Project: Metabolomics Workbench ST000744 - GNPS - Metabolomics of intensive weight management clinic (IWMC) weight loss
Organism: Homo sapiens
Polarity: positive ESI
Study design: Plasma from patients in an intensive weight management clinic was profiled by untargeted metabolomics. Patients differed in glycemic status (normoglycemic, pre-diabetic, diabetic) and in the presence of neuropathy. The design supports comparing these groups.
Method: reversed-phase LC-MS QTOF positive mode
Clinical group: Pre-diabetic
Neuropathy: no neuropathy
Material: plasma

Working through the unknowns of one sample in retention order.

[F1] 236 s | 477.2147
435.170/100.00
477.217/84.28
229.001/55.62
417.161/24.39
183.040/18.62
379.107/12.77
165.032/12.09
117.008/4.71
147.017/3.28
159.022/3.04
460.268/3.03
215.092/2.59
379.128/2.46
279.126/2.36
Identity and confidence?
Ion formula probably C22H39O7P2+. Confidence 0.74.
Assigned peaks: 229.001 C5H11O6P2+; 379.107 C15H25O7P2+ (C7H14 lost); 417.161 C19H31O6P2+ (C3H8O lost); 435.170 C19H33O7P2+ (C3H6 lost); 477.217 C22H39O7P2+ precursor

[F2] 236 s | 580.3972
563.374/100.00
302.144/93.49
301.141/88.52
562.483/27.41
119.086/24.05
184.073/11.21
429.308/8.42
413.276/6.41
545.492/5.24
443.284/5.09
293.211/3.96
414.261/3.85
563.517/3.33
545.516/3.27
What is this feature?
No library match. Candidate ion formulas, none certain: C29H59NO8P+, score 0.67. Under C29H59NO8P+: main product ions: 563.374 C29H56O8P+, 301.141 C11H26O7P+, 184.073 C5H15NO4P+, 119.086 C9H11+.

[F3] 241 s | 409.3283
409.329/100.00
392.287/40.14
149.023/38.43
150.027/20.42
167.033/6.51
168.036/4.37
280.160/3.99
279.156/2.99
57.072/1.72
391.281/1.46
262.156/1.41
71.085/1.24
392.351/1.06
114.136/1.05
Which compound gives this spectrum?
Ion formula C23H46NaO4+; adduct and structure open. Another ion of the same compound would help confirm this.

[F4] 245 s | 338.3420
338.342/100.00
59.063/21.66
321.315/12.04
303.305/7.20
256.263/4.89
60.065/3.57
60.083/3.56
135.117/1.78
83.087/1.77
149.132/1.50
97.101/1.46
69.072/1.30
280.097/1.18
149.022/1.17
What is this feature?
Ion formula C22H44NO+; adduct and structure open.

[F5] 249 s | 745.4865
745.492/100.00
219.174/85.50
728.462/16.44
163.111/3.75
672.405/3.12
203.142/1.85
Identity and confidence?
[M+NH4]+ of C44H61N3O6; best candidate, uncertain: CC(C)(C)c1cc(Cn2c(=O)n(Cc3cc(C(C)(C)C)c(O)c(C(C)(C)C)c3)c(=O)n(Cc3cc(C(C)(C)C)c(O)c(C(C)(C)C)c3)c2=O)ccc1O. Class: Benzene and substituted derivatives. Confidence 0.67.
Structure candidates for C44H61N3O6 [M+NH4]+, most likely first: CC(C)(C)c1cc(Cn2c(=O)n(Cc3cc(C(C)(C)C)c(O)c(C(C)(C)C)c3)c(=O)n(Cc3cc(C(C)(C)C)c(O)c(C(C)(C)C)c3)c2=O)ccc1O (0.67); something else (0.33)
Assigned peaks: 163.111 C11H15O+; 219.174 C15H23O+; 728.462 C44H62N3O6+ (NH3 lost); 745.492 C44H65N4O6+ precursor

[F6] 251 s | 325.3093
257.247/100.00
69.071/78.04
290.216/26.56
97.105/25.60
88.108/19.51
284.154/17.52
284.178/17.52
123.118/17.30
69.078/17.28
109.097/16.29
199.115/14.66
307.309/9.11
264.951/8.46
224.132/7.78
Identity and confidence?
Ion formula probably C21H41O2+.

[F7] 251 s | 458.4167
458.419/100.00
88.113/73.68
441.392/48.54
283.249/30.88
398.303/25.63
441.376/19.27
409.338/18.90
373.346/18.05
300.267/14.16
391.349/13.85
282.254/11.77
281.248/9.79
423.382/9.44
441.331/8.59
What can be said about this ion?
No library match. No confident formula. Neutral losses: NH3 to 441.392, H2O + NH3 to 423.382. By mass alone: 88.113 C5H14N+.

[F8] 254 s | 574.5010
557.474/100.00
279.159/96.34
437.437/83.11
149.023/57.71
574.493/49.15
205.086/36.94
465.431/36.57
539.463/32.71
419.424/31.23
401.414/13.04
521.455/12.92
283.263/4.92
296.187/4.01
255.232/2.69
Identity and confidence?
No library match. No confident formula. Neutral losses: NH3 to 557.474, H2O + NH3 to 539.463.
